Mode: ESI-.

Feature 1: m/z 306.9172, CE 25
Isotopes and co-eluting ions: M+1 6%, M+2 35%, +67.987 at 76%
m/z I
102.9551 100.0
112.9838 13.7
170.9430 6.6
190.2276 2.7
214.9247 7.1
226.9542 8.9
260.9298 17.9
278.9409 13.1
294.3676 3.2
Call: Likely inorganic or metal-containing ion. Eluted at 12.2 min.

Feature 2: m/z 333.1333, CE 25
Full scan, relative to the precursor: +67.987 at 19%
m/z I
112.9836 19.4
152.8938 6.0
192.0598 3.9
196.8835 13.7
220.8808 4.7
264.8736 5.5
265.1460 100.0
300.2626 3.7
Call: [M-H+HCOONa]- of C12H26O4S; a weak lead is Dodecyl sulfate, CCCCCCCCCCCCOS(=O)(=O)O or something close to it. This ion alone may not settle the call. Eluted at 12.2 min.
Annotated peaks: 265.1460 = C12H25O4S- (CHNaO2 lost)

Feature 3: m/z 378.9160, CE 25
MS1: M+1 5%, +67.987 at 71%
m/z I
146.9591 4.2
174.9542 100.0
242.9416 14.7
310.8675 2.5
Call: Likely inorganic or metal-containing ion. Eluted at 12.2 min.

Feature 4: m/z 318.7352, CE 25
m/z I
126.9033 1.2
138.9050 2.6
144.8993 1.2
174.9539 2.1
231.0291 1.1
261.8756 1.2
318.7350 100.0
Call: Likely inorganic or metal-containing ion. This scan alone may not settle the call. Eluted at 12.2 min.

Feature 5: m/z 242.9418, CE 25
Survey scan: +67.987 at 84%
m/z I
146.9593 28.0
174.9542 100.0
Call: Likely inorganic or metal-containing ion. This scan alone may not settle the call. Eluted at 12.2 min.

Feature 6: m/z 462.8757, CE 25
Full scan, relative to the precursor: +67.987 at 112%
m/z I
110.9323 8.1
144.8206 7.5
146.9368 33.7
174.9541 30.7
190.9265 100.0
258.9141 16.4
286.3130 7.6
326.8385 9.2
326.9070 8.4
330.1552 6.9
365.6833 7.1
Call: Likely inorganic or metal-containing ion. Eluted at 12.2 min.

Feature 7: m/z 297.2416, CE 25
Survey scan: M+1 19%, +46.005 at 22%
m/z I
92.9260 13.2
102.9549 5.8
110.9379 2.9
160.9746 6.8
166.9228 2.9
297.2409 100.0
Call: Tentative composition C18H33O3-. Eluted at 12.2 min.

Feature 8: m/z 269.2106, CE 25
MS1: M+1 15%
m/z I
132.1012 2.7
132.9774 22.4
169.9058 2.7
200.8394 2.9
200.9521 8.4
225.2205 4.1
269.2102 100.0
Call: Tentative composition C16H29O3-. This scan alone may not settle the call. Eluted at 12.2 min.

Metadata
Organism: Mus musculus
MS platform: Thermo Q Exactive Plus Orbitrap
Material: liver
Genotype: LBP overexpression knock-in (LBP KI/KI)
Method: negative mode, reversed phase C18
Time: 16 weeks
Treatment: high-fat diet
Run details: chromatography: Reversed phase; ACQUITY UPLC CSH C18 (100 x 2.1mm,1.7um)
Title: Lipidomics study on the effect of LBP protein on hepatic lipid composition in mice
